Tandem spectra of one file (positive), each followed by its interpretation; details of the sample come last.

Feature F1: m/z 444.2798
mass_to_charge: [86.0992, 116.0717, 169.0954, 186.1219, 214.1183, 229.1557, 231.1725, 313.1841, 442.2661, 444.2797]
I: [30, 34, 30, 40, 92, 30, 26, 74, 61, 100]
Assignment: Likely formula C20H37N5O6 ([M+H]+, ion C20H38N5O6+). A better scan would help confirm this. Confidence 0.92. tR 2.6 min.
Assigned peaks: 116.0717 = C5H10NO2+ | 214.1183 = C9H16N3O3+ | 229.1557 = C11H21N2O3+ | 313.1841 = C14H25N4O4+ (C6H13NO2 lost) | 444.2797 = C20H38N5O6+ precursor

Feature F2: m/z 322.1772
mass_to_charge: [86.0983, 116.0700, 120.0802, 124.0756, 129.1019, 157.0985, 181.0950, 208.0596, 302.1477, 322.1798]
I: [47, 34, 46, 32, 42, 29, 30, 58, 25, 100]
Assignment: Low-mass fragments fit 120.0802 C8H10N+, 116.0700 C5H10NO2+. Possible markers: 120.0802 (phenylalanine immonium). tR 2.4 min.

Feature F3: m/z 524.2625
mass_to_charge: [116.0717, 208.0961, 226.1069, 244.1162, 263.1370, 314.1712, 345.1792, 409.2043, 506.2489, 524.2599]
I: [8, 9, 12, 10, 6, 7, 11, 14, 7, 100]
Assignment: Low-mass fragments fit 116.0717 C5H10NO2+. tR 2.4 min.

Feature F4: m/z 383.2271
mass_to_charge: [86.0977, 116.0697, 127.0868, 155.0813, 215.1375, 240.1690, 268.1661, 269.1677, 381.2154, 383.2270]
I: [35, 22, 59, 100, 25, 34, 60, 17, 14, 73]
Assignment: Likely formula C18H30N4O5 ([M+H]+, ion C18H31N4O5+). Confidence 0.79. tR 2.5 min.
Assigned peaks: 116.0697 = C5H10NO2+ | 127.0868 = C6H11N2O+ | 155.0813 = C7H11N2O2+ | 215.1375 = C10H19N2O3+ (C8H12N2O2 lost) | 240.1690 = C12H22N3O2+ (C6H9NO3 lost) | 268.1661 = C13H22N3O3+ (C5H9NO2 lost) | 383.2270 = C18H31N4O5+ precursor

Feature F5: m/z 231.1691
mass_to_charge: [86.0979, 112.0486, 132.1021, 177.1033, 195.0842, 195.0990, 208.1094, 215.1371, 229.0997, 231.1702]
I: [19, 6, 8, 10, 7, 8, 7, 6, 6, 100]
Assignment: Tentative composition C11H23N2O3+. tR 2.5 min.

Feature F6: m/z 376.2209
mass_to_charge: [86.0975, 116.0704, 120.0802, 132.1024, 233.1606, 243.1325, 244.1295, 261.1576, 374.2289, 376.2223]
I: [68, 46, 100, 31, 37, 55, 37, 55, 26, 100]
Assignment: Tentatively Leu-Phe-Pro, CC(C)CC(N)C(=O)NC(Cc1ccccc1)C(=O)N1CCCC1C(=O)O or a related isomer (C20H29N3O4, [M+H]+). Confidence 0.51. tR 2.6 min.
Assigned peaks: 86.0975 = C5H12N+ | 116.0704 = C5H10NO2+ | 120.0802 = C8H10N+ | 132.1024 = C6H14NO2+ | 243.1325 = C11H19N2O4+ (C9H11N lost) | 244.1295 = C10H18N3O4+ (C10H12 lost) | 261.1576 = C15H21N2O2+ (C5H9NO2 lost) | 376.2223 = C20H30N3O4+ precursor
Possible structures for C20H29N3O4 [M+H]+ (probability): Leu-Phe-Pro, CC(C)CC(N)C(=O)NC(Cc1ccccc1)C(=O)N1CCCC1C(=O)O (8%) | Phe-Ile-Pro, CCC(C)C(NC(=O)C(N)Cc1ccccc1)C(=O)N1CCCC1C(=O)O (6%) | Phe-Leu-Pro, CC(C)CC(NC(=O)C(N)Cc1ccccc1)C(=O)N1CCCC1C(=O)O (4%) | Ile-Phe-Pro, CCC(C)C(N)C(=O)NC(Cc1ccccc1)C(=O)N1CCCC1C(=O)O (3%) | something else (79%)

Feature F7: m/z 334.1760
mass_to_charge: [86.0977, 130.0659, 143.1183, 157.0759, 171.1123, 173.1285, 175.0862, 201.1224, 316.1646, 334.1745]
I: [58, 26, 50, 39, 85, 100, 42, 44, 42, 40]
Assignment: Likely formula C17H23N3O4 ([M+H]+, ion C17H24N3O4+). A better scan would help confirm this. Confidence 0.73. tR 2.4 min.
Assigned peaks: 130.0659 = C9H8N+ | 143.1183 = C7H15N2O+ (C10H9NO3 lost) | 157.0759 = C10H9N2+ (C7H15NO4 lost) | 171.1123 = C8H15N2O2+ (C9H9NO2 lost) | 173.1285 = C8H17N2O2+ (C9H7NO2 lost) | 175.0862 = C10H11N2O+ (C7H13NO3 lost) | 201.1224 = C9H17N2O3+ (C8H7NO lost) | 316.1646 = C17H22N3O3+ (H2O lost) | 334.1745 = C17H24N3O4+ precursor
Possible structures for C17H23N3O4 [M+H]+ (probability): Ala-Pro-Phe, CC(N)C(=O)N1CCCC1C(=O)NC(Cc1ccccc1)C(=O)O (10%) | Pro-Ala-Phe, CC(NC(=O)C1CCCN1)C(=O)NC(Cc1ccccc1)C(=O)O (4%) | Ala-Phe-Pro, CC(N)C(=O)NC(Cc1ccccc1)C(=O)N1CCCC1C(=O)O (4%) | CNCC(=O)N1CCCC1C(=O)NC(Cc1ccccc1)C(=O)O (in silico) (3%) | something else (79%)

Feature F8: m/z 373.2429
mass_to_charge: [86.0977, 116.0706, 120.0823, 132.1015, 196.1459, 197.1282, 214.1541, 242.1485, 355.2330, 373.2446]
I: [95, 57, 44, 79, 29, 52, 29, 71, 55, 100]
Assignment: Likely formula C17H32N4O5 ([M+H]+, ion C17H33N4O5+). Confidence 0.77. tR 2.5 min.
Assigned peaks: 116.0706 = C5H10NO2+ | 132.1015 = C6H14NO2+ | 197.1282 = C10H17N2O2+ (C7H16N2O3 lost) | 214.1541 = C10H20N3O2+ (C7H13NO3 lost) | 242.1485 = C11H20N3O3+ (C6H13NO2 lost) | 355.2330 = C17H31N4O4+ (H2O lost) | 373.2446 = C17H33N4O5+ precursor

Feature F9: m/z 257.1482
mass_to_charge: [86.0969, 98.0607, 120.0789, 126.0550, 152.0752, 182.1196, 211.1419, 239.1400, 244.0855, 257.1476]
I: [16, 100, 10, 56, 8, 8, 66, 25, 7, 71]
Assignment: Likely formula C12H20N2O4 ([M+H]+, ion C12H21N2O4+). Confidence 0.82. tR 2.4 min.
Assigned peaks: 86.0969 = C5H12N+ (C7H9NO4 lost) | 98.0607 = C5H8NO+ (C7H13NO3 lost) | 126.0550 = C6H8NO2+ (C6H13NO2 lost) | 239.1400 = C12H19N2O3+ (H2O lost) | 257.1476 = C12H21N2O4+ precursor
Possible structures for C12H20N2O4 [M+H]+ (probability): CCC(C)C(NC(=O)C1CCCN1C=O)C(=O)O (in silico) (9%) | CCC(C)C(NC(=O)CN1CCCC1=O)C(=O)O (7%) | CCC(C)C(NC(=O)C1CCC(=O)N1C)C(=O)O (5%) | CC(C)CC(NC(=O)C1CCCN1C=O)C(=O)O (in silico) (3%) | something else (76%)

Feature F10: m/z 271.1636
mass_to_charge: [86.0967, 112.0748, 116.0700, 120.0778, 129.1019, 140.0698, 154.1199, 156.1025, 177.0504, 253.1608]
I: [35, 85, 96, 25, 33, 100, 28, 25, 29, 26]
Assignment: Ranked ion formulas (unconfirmed): C13H23N2O4+ (59% of fragment height). If right, neutral C13H22N2O4, [M+H]+. Under C13H23N2O4+: main product ions: 156.1025 C8H14NO2+, 140.0698 C7H10NO2+, 129.1019 C6H13N2O+, 116.0700 C5H10NO2+, 112.0748 C6H10NO+, 86.0967 C5H12N+. tR 2.6 min.

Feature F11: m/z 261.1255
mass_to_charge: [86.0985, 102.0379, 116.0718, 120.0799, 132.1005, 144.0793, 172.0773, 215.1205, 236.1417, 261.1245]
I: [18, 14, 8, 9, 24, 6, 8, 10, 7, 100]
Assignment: Tentative composition C11H21N2O3S+. A better scan would help confirm this. tR 2.5 min.

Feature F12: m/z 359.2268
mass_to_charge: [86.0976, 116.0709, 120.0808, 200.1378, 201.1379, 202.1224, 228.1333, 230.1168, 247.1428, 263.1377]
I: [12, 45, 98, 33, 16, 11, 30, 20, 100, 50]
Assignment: Tentative composition C16H31N4O5+. Confidence 0.59. tR 2.5 min.
Assigned peaks: 86.0976 = C5H12N+ | 116.0709 = C5H10NO2+ | 120.0808 = C8H10N+ | 200.1378 = C9H18N3O2+ (C7H13NO3 lost) | 201.1379 = C13H17N2+ (C3H14N2O5 lost) | 202.1224 = C13H16NO+ (C3H15N3O4 lost) | 228.1333 = C10H18N3O3+ (C6H13NO2 lost) | 230.1168 = C14H16NO2+ (C2H15N3O3 lost) | 247.1428 = C14H19N2O2+ (C2H12N2O3 lost) | 263.1377 = C14H19N2O3+ (C2H12N2O2 lost)

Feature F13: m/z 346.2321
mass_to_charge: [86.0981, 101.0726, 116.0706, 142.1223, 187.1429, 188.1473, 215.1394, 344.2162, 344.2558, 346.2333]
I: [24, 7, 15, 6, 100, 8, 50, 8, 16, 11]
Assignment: Tentative composition C16H32N3O5+. A better scan would help confirm this. Confidence 0.76. tR 2.4 min.
Assigned peaks: 116.0706 = C5H10NO2+ | 142.1223 = C8H16NO+ | 187.1429 = C9H19N2O2+ (C7H13NO3 lost) | 215.1394 = C10H19N2O3+ (C6H13NO2 lost) | 346.2333 = C16H32N3O5+ precursor
Possible structures for C16H31N3O5 [M+H]+ (probability): Thr-Leu-Leu, CC(C)CC(NC(=O)C(CC(C)C)NC(=O)C(N)C(C)O)C(=O)O (7%) | Thr-Ile-Leu, CCC(C)C(NC(=O)C(N)C(C)O)C(=O)NC(CC(C)C)C(=O)O (7%) | Thr-Ile-Ile, CCC(C)C(NC(=O)C(NC(=O)C(N)C(C)O)C(C)CC)C(=O)O (6%) | Thr-Leu-Ile, CCC(C)C(NC(=O)C(CC(C)C)NC(=O)C(N)C(C)O)C(=O)O (5%) | something else (75%)

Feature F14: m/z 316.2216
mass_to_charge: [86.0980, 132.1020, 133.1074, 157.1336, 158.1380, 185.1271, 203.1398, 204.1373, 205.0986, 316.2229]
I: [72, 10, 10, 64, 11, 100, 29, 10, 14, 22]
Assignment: Tentative composition C15H30N3O4+. A better scan would help confirm this. Confidence 0.72. tR 2.5 min.
Assigned peaks: 132.1020 = C6H14NO2+ (C9H16N2O2 lost) | 157.1336 = C8H17N2O+ (C7H13NO3 lost) | 185.1271 = C9H17N2O2+ (C6H13NO2 lost) | 203.1398 = C9H19N2O3+ (C6H11NO lost) | 204.1373 = C13H18NO+ (C2H12N2O3 lost) | 316.2229 = C15H30N3O4+ precursor
Possible structures for C15H29N3O4 [M+H]+ (probability): Leu-Ala-Leu, CC(C)CC(N)C(=O)NC(C)C(=O)NC(CC(C)C)C(=O)O (11%) | Ala-Ile-Ile, CCC(C)C(NC(=O)C(NC(=O)C(C)N)C(C)CC)C(=O)O (3%) | Ile-Ala-Ile, CCC(C)C(N)C(=O)NC(C)C(=O)NC(C(=O)O)C(C)CC (3%) | something else (83%)

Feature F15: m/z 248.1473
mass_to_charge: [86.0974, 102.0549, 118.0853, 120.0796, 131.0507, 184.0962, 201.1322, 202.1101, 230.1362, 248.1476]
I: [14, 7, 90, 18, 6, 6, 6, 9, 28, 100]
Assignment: Tentative composition C11H22NO5+. A better scan would help confirm this. Confidence 0.81. tR 2.5 min.
Assigned peaks: 86.0974 = C5H12N+ (C6H10O5 lost) | 102.0549 = C4H8NO2+ (C7H14O3 lost) | 118.0853 = C5H12NO2+ (C6H10O3 lost) | 120.0796 = C8H10N+ (C3H12O5 lost) | 184.0962 = C9H14NO3+ (C2H8O2 lost) | 248.1476 = C11H22NO5+ precursor

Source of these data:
Source: Mus musculus
Instrument: maXis
Preparation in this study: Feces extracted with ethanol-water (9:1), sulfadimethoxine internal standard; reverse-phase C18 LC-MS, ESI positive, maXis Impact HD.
Strain: FVB
Time: 5 months
Treatment: high-fat diet
Health: NASH driven HCC, TGFbrko
Method: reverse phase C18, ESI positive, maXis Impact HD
Antibiotics: none
Material: feces
Extract: ethanol-water (9:1)
Project: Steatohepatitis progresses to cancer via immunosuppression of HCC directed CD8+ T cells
